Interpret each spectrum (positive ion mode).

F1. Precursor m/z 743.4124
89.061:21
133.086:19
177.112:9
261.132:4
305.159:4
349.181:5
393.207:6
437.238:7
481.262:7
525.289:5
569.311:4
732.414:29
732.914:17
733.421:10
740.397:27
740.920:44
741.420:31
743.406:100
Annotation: By mass alone: 89.061 C4H9O2+. It comes off at 3.7 min.

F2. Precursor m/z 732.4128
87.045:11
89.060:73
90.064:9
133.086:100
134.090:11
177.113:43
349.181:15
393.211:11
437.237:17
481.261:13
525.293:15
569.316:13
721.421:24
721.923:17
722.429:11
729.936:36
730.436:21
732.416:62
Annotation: Ranked ion formulas (unconfirmed): C43H58NO9+ (64% of fragment height). By mass alone: 89.060 C4H9O2+, 87.045 C4H7O2+. It comes off at 3.7 min.

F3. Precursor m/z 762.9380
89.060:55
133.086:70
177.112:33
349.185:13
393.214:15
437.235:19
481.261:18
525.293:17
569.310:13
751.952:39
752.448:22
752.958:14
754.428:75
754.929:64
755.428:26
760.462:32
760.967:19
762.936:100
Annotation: By mass alone: 89.060 C4H9O2+. It comes off at 3.7 min.

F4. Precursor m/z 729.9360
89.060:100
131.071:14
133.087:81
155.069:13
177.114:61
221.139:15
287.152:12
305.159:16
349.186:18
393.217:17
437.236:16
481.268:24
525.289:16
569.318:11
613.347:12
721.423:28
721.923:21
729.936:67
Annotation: By mass alone: 131.071 C6H11O3+, 89.060 C4H9O2+. It comes off at 3.7 min.

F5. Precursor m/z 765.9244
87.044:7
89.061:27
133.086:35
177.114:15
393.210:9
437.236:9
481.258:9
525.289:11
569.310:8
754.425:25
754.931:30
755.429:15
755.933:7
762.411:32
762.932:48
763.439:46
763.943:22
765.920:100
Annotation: By mass alone: 89.061 C4H9O2+, 87.044 C4H7O2+. It comes off at 3.7 min.

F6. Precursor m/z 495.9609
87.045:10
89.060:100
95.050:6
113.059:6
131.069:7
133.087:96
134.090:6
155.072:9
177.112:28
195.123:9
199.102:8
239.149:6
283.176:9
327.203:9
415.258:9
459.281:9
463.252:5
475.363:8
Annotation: By mass alone: 155.072 C8H11O3+, 89.060 C4H9O2+, 87.045 C4H7O2+. It comes off at 3.7 min.

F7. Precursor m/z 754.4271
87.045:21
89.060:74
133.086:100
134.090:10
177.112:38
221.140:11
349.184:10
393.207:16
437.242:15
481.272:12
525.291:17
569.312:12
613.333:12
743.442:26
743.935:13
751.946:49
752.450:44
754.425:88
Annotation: By mass alone: 89.060 C4H9O2+. It comes off at 3.7 min.

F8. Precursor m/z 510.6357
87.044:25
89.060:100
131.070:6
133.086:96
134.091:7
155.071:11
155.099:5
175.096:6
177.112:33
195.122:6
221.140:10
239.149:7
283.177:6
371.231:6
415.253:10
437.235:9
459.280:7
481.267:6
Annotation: By mass alone: 155.071 C8H11O3+, 89.060 C4H9O2+, 87.044 C4H7O2+. It comes off at 3.7 min.

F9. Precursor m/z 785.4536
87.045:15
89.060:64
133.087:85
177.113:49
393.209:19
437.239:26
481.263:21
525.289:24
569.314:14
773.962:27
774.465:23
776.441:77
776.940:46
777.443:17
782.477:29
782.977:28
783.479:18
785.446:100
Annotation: By mass alone: 89.060 C4H9O2+, 87.045 C4H7O2+. It comes off at 3.7 min.

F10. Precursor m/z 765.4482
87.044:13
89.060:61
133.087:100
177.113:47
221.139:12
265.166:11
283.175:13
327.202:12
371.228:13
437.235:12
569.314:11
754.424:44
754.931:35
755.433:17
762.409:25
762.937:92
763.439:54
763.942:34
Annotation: By mass alone: 89.060 C4H9O2+, 87.044 C4H7O2+. It comes off at 3.7 min.

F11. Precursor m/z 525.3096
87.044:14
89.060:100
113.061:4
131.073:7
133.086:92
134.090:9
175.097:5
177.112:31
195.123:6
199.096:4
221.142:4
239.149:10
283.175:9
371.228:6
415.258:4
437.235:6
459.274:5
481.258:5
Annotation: By mass alone: 89.060 C4H9O2+, 87.044 C4H7O2+. It comes off at 3.8 min.

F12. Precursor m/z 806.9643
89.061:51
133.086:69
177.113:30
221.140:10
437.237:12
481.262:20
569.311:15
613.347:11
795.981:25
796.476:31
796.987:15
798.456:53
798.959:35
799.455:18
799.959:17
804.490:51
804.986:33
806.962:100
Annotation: By mass alone: 89.061 C4H9O2+. It comes off at 3.8 min.

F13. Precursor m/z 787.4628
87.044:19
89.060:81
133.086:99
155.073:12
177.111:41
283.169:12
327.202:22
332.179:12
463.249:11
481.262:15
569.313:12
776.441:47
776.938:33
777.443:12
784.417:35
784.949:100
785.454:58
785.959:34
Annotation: By mass alone: 89.060 C4H9O2+, 87.044 C4H7O2+. It comes off at 3.8 min.

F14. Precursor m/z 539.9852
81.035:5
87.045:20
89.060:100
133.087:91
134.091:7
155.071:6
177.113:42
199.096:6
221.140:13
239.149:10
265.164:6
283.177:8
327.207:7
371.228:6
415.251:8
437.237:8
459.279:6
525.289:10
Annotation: By mass alone: 155.071 C8H11O3+, 89.060 C4H9O2+, 87.045 C4H7O2+. It comes off at 3.8 min.

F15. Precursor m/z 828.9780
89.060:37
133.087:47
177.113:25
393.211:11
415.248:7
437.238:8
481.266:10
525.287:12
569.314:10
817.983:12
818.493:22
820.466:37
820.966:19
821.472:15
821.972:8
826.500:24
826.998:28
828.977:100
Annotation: By mass alone: 89.060 C4H9O2+. It comes off at 3.8 min.

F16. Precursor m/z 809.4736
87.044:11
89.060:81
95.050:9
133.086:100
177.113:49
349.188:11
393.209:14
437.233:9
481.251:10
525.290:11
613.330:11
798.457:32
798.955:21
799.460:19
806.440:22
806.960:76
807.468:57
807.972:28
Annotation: By mass alone: 95.050 C6H7O+, 89.060 C4H9O2+, 87.044 C4H7O2+. It comes off at 3.8 min.

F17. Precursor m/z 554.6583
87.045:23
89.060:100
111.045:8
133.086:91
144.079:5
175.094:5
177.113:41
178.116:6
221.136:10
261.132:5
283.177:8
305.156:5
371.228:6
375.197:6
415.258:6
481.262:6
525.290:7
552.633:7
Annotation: By mass alone: 111.045 C6H7O2+, 89.060 C4H9O2+, 87.045 C4H7O2+. It comes off at 3.8 min.

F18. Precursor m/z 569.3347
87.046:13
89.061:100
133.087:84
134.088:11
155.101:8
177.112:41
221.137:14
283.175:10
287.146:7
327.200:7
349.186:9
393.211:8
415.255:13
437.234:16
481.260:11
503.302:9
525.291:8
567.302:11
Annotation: By mass alone: 89.061 C4H9O2+. It comes off at 3.8 min.

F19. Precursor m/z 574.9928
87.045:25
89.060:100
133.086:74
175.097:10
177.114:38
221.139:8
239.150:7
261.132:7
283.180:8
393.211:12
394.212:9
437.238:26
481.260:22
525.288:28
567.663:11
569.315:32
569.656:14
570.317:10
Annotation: By mass alone: 89.060 C4H9O2+, 87.045 C4H7O2+. It comes off at 3.8 min.

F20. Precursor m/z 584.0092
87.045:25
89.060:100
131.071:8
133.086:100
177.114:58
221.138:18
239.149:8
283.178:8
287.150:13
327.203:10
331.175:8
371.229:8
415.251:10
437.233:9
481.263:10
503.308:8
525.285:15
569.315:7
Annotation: By mass alone: 131.071 C6H11O3+, 89.060 C4H9O2+, 87.045 C4H7O2+. It comes off at 3.8 min.

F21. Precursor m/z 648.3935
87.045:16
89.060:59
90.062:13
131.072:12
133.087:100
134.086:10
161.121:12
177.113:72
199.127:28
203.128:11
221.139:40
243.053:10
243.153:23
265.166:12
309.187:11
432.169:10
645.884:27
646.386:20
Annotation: Ion formula probably C32H58NO12+. This scan alone may not settle the call. Confidence 0.80. It comes off at 3.8 min.

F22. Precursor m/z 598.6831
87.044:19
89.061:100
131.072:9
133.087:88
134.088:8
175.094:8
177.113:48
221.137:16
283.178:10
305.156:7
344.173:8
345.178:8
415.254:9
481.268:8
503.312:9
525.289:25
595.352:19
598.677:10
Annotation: By mass alone: 89.061 C4H9O2+, 87.044 C4H7O2+. It comes off at 3.9 min.

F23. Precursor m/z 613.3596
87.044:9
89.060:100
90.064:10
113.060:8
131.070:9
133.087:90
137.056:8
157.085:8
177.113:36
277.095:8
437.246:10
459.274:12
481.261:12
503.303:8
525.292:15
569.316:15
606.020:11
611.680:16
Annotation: By mass alone: 89.060 C4H9O2+, 87.044 C4H7O2+. It comes off at 3.9 min.

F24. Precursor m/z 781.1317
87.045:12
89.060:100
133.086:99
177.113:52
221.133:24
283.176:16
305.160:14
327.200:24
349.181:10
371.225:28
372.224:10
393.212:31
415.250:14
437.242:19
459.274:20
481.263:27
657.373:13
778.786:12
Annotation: By mass alone: 89.060 C4H9O2+, 87.045 C4H7O2+. It comes off at 3.9 min.

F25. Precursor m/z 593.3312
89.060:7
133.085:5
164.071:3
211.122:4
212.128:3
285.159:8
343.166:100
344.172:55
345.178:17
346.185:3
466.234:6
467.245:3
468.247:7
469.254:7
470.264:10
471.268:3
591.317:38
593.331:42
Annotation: Fragment formulas: 466.234 C26H32N3O5+, 343.166 C19H23N2O4+. Ion C33H45N4O6+, likely [M+H]+ of C33H44N4O6; structure open. Confidence 0.85. It comes off at 3.9 min.
Candidates for C33H44N4O6 [M+H]+, with the chance of each: CCC1=C(C)C(=O)NC1CC1=NC(=Cc2[nH]c(CC3NC(=O)C(CC)C3C)c(C)c2CCC(=O)O)C(CCC(=O)O)=C1C (in silico) 12%; CCC=C(C)C(Cc1[nH]c(C=C2N=C(CC3NC(=O)C(C)=C3CC)C(C)=C2CCC(=O)O)c(CCC(=O)O)c1C)NC=O 4%; none of these 84%

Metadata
Sample origin: Homo sapiens
Acquired on: maXis
Study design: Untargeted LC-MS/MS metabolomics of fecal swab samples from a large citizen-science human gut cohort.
Material: feces
Clinical group: unhealthy (not otherwise specified)
Extract: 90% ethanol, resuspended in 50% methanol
Dataset: AmericanGut3K dataset
MassIVE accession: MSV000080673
